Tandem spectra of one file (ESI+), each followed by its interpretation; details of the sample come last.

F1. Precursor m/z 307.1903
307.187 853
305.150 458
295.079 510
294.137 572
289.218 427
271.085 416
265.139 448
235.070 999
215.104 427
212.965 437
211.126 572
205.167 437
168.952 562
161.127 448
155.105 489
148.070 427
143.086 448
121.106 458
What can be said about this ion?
Losses from the precursor: C3H6 to 265.139. Small ions: 143.086 C11H11+. No confident formula. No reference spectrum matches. Retention 293 s.

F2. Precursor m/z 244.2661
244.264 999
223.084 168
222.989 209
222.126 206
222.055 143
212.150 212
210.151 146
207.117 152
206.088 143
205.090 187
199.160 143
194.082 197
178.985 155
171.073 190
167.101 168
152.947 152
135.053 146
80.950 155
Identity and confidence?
Tentative composition C15H34NO+. Some main peaks are unassigned, so the spectrum may be mixed. Retention 296 s.

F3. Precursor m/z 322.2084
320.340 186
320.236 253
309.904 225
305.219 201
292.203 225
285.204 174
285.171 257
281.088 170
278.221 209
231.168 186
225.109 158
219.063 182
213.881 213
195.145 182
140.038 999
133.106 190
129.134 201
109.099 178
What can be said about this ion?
Tentative composition C15H32NO4S+. Some main peaks are unassigned, so the spectrum may be mixed. Retention 298 s.

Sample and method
Species: Homo sapiens
MS platform: maXis
Material: mobile phone surface swab
Extract: ethanol-water (1:1)
Method: C18 reverse phase, ESI positive, maXis
Data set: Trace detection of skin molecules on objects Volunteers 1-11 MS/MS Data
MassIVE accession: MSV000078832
